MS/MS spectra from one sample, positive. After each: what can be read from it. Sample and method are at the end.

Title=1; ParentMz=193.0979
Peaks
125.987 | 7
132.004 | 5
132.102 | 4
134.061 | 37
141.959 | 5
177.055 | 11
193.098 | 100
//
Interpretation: Likely formula C10H12N2O2 ([M+H]+, ion C10H13N2O2+). A better scan would help confirm this. Estimated probability 0.90. RT 2.5 min.
Peaks:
  134.061 C8H8NO+ loss of C2H5NO
  193.098 C10H13N2O2+ precursor

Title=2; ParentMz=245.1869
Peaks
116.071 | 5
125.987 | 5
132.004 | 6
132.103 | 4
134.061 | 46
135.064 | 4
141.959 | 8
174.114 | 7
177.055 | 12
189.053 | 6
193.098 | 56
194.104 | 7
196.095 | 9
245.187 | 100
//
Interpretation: The ion is C12H25N2O3+. A better scan would help confirm this. RT 2.5 min.

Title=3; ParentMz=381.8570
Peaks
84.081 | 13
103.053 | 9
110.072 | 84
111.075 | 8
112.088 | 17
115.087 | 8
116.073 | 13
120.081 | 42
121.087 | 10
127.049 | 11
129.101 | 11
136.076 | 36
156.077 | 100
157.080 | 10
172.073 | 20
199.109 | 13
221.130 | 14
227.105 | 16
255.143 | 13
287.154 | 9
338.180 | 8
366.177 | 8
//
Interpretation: Low-mass fragments fit 115.087 C5H11N2O+, 84.081 C5H10N+. No confident formula. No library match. RT 2.5 min.

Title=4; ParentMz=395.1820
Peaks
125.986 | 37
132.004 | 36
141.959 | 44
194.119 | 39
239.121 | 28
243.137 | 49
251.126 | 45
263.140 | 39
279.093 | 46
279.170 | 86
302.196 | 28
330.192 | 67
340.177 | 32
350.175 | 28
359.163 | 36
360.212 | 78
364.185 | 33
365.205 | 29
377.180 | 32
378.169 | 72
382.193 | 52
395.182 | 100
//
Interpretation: The ion is C19H27N2O7+. A better scan would help confirm this. RT 2.6 min.

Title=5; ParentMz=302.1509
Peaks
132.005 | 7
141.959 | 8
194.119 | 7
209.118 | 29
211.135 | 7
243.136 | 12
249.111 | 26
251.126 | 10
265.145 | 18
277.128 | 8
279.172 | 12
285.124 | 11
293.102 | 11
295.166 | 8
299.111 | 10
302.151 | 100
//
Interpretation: Likely trp-pro, NC(Cc1c[nH]c2ccccc12)C(=O)N1CCCC1C(=O)O or a close isomer (C16H19N3O3, [M+H]+). A better scan would help confirm this. Estimated probability 0.70. RT 2.7 min.
Chance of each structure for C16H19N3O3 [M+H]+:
  trp-pro, NC(Cc1c[nH]c2ccccc12)C(=O)N1CCCC1C(=O)O, p=0.30
  NC(Cc1cc2ccccc2[nH]1)C(=O)N1CCCC1C(=O)O, p=0.03
  none of these, p=0.67
Peaks:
  194.119 C11H16NO2+
  209.118 C12H17O3+ loss of C4H3N3
  285.124 C16H17N2O3+ loss of NH3
  302.151 C16H20N3O3+ precursor

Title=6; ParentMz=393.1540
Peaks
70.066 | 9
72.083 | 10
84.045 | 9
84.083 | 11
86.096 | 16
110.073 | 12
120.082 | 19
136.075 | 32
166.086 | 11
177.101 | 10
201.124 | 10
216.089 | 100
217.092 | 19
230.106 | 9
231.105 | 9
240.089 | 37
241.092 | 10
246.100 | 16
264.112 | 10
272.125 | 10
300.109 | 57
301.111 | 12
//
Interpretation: [M+H]+ of C16H20N6O6; best candidate, uncertain: COC(=O)NC(C(=O)OC)C(O)Cc1c(C)nc2n(C)c3nc[nH]c3c(=O)n12. Estimated probability 0.51. RT 2.8 min.
Chance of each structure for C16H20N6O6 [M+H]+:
  COC(=O)NC(C(=O)OC)C(O)Cc1c(C)nc2n(C)c3nc[nH]c3c(=O)n12, p=0.51
  none of these, p=0.49
Peaks:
  70.066 C4H8N+
  84.045 C4H6NO+
  86.096 C5H12N+
  110.073 C5H8N3+
  120.082 C8H10N+
  136.075 C8H10NO+
  166.086 C9H12NO2+
  201.124 C9H17N2O3+
  264.112 C11H14N5O3+
  272.125 C11H18N3O5+
  300.109 C14H14N5O3+ loss of C2H7NO3

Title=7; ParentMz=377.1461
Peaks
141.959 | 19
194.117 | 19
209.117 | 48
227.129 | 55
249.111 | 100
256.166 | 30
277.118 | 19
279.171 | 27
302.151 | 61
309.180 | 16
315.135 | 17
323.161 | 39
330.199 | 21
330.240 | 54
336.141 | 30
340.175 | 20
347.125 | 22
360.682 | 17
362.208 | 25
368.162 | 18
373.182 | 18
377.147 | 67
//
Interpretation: The ion is C17H21N4O6+. A better scan would help confirm this. RT 2.8 min.

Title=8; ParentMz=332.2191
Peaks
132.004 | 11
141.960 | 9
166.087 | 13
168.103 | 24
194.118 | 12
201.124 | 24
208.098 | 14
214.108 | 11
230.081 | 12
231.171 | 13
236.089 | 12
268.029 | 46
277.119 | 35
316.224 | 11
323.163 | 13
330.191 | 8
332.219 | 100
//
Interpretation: The ion is C15H30N3O5+. A better scan would help confirm this. RT 2.8 min.

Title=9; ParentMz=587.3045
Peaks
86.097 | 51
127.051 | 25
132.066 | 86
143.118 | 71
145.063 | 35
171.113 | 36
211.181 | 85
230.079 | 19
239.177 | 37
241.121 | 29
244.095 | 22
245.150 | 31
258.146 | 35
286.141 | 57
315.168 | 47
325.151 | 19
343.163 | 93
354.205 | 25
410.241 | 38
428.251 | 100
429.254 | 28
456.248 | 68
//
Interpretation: Low-mass fragments fit 132.066 C5H10NO3+, 86.097 C5H12N+. Possible markers: 86.097 (leucine or isoleucine immonium). No confident formula. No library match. RT 2.9 min.

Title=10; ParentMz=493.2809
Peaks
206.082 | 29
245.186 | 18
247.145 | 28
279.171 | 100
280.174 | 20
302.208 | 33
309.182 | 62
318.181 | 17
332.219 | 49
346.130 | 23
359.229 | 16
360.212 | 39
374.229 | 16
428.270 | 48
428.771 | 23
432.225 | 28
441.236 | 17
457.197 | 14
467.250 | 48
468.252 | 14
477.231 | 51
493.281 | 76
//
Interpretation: [M+H]+ of C28H36N4O4; a weak lead is O=C1C2c3cc(ccc3OC2c2ccc(O)cc2)C2CC(O)=NCCCN1CCCCNCCCN2 or something close to it. A better scan would help confirm this. Estimated probability 0.51. RT 2.9 min.
Chance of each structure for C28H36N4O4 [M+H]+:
  O=C1C2c3cc(ccc3OC2c2ccc(O)cc2)C2CC(O)=NCCCN1CCCCNCCCN2, p=0.31
  O=C1CC2NCCCNCCCCN(CCCN1)C(=O)C=Cc1ccc(O)c(c1)Oc1ccc2cc1, p=0.11
  O=C1CC2NCCCNCCCCN(CCCN1)C(=O)C1c3c(cccc32)OC1c1ccc(O)cc1, p=0.10
  O=C1CC2NCCCCNCCCN(CCCN1)C(=O)C1c3cc2ccc3OC1c1ccc(O)cc1, p=0.05
  none of these, p=0.43
Peaks:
  206.082 C11H12NO3+
  245.186 C12H25N2O3+
  247.145 C14H19N2O2+
  279.171 C15H23N2O3+
  302.208 C14H28N3O4+
  309.182 C16H25N2O4+
  318.181 C17H24N3O3+
  360.212 C23H26N3O+
  493.281 C28H37N4O4+ precursor

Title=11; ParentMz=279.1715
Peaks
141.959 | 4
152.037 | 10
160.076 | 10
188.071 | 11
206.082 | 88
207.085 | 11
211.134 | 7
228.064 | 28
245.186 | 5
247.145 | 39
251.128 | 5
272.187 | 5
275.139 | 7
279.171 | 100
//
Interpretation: The ion is C15H23N2O3+. Class: Carboxylic acids and derivatives. A better scan would help confirm this. Estimated probability 0.95. RT 2.9 min.
Peaks:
  160.076 C10H10NO+
  206.082 C11H12NO3+ loss of C4H11N
  211.134 C12H19O3+ loss of C3H4N2
  247.145 C14H19N2O2+ loss of CH4O
  279.171 C15H23N2O3+ precursor

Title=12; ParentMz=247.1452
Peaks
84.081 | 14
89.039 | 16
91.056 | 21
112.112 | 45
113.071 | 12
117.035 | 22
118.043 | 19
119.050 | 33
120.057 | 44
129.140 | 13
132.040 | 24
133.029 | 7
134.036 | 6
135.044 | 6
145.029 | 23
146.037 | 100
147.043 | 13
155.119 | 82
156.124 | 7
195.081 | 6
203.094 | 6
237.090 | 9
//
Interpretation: Tentative formulas, best first: C14H19N2O2+ (86% of fragment height). Assuming C14H19N2O2+: fragments: 155.119 C8H15N2O+, 147.043 C9H7O2+, 145.029 C9H5O2+, 135.044 C8H7O2+, 133.029 C8H5O2+, 119.050 C8H7O+, 117.035 C8H5O+, 113.071 C5H9N2O+, 112.112 C7H14N+, 91.056 C7H7+, 89.039 C7H5+, 84.081 C5H10N+. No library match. RT 3.0 min.

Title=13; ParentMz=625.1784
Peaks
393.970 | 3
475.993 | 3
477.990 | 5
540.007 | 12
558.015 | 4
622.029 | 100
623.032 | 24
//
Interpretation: The ion is C28H33O16+. Some main peaks are unassigned, so the spectrum may be mixed. RT 3.0 min.

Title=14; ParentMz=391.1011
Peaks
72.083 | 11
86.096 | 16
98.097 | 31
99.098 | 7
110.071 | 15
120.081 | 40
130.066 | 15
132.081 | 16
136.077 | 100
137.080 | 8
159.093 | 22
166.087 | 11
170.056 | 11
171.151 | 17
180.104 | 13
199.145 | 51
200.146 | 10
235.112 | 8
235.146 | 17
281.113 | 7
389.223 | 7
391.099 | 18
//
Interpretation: Low-mass fragments fit 130.066 C9H8N+, 98.097 C6H12N+, 86.096 C5H12N+. Possible markers: 86.096 (leucine or isoleucine immonium). No confident formula. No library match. RT 3.1 min.

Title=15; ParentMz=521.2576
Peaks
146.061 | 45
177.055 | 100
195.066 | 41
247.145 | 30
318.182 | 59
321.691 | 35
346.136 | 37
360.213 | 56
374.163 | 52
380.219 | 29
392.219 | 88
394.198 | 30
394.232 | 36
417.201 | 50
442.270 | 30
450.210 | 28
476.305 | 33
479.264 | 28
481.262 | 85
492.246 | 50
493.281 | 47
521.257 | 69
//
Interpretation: Likely formula C22H42O12 ([M+Na]+, ion C22H42NaO12+). Another ion of the same compound would help confirm this. Estimated probability 0.80. RT 3.1 min.
Peaks:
  177.055 C10H9O3+
  417.201 C16H33O12+
  521.257 C22H42NaO12+ precursor

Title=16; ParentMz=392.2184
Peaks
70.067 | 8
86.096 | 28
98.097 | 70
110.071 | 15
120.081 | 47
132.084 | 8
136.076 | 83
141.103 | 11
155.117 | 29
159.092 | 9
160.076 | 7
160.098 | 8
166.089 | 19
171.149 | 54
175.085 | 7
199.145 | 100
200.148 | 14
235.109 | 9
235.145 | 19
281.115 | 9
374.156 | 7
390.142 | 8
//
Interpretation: Best ion formula, uncertain: C20H30N3O5+. The call may need more than this one scan. Estimated probability 0.61. RT 3.1 min.
Chance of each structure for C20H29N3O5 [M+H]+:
  Tyr-Ile-Pro, CCC(C)C(NC(=O)C(N)Cc1ccc(O)cc1)C(=O)N1CCCC1C(=O)O, p=0.08
  Leu-Tyr-Pro, CC(C)CC(N)C(=O)NC(Cc1ccc(O)cc1)C(=O)N1CCCC1C(=O)O, p=0.06
  Tyr-Leu-Pro, CC(C)CC(NC(=O)C(N)Cc1ccc(O)cc1)C(=O)N1CCCC1C(=O)O, p=0.04
  none of these, p=0.82
Peaks:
  70.067 C4H8N+
  86.096 C5H12N+
  98.097 C6H12N+
  110.071 C5H8N3+
  120.081 C8H10N+
  136.076 C8H10NO+
  141.103 C7H13N2O+
  155.117 C8H15N2O+
  159.092 C10H11N2+
  160.076 C10H10NO+
  160.098 C7H14NO3+
  171.149 C9H19N2O+
  199.145 C10H19N2O2+
  235.109 C12H15N2O3+
  235.145 C13H19N2O2+
  281.115 C13H17N2O5+

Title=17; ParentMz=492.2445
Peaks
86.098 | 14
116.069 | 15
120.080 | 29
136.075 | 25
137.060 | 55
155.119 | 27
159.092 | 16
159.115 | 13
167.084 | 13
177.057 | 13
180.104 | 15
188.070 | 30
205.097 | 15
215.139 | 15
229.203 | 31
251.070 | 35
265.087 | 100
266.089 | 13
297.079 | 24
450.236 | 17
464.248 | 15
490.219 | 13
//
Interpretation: Likely formula C23H33N5O7 ([M+H]+, ion C23H34N5O7+). A better scan would help confirm this. Estimated probability 0.86. RT 3.1 min.
Chance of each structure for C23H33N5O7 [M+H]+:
  CC(C)C(NC(=O)C(N)CO)C(=O)NC(C(=O)NC(Cc1c[nH]c2ccccc12)C(=O)O)C(C)O (in silico), p=0.15
  none of these, p=0.85
Peaks:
  86.098 C5H12N+
  120.080 C8H10N+
  136.075 C8H10NO+
  137.060 C8H9O2+
  155.119 C8H15N2O+
  159.092 C10H11N2+
  159.115 C7H15N2O2+
  177.057 C10H9O3+
  180.104 C10H14NO2+
  188.070 C11H10NO2+
  215.139 C10H19N2O3+
  229.203 C11H25N4O+
  251.070 C16H11O3+
  265.087 C17H13O3+
  450.236 C21H32N5O6+ loss of C2H2O
  464.248 C22H34N5O6+ loss of CO

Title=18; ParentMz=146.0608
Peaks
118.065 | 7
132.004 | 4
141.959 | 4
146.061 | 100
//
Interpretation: The ion is C9H8NO+. RT 3.1 min.

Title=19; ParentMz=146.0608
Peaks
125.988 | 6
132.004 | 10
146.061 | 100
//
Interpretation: The ion is C9H8NO+. A better scan would help confirm this. RT 3.1 min.

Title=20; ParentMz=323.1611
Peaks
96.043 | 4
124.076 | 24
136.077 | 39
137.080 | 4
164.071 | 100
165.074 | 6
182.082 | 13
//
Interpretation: Best ion formula, uncertain: C16H23N2O5+. Estimated probability 0.51. RT 3.1 min.
Peaks:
  124.076 C7H10NO+
  136.077 C8H10NO+
  164.071 C9H10NO2+
  182.082 C9H12NO3+

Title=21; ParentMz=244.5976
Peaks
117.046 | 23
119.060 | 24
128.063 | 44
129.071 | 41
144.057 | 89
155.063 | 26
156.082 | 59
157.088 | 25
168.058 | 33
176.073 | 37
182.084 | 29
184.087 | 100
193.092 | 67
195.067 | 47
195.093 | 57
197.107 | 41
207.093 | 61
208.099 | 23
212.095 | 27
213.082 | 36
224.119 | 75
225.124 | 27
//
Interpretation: No confident formula. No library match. RT 3.2 min.

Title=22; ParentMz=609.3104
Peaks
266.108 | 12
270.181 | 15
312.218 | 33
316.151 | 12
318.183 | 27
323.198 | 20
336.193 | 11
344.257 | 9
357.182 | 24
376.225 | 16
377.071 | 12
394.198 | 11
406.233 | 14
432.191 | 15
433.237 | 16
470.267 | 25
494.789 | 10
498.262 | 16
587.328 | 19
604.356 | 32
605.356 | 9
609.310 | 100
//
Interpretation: The ion is C26H50NaO14+. Another ion of the same compound would help confirm this. RT 3.3 min.

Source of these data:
Sample origin: Homo sapiens
Acquired on: maXis
Preparation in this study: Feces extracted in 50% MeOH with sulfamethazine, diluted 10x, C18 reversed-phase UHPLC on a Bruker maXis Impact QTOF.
Method: C18 RP-UHPLC, Bruker maXis Impact
Extract: 50% methanol
Treatment: no buffer
Material: feces
Clinical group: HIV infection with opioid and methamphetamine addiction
Dataset: SEED - HNRC MIBI HIV fecal samples 04042019
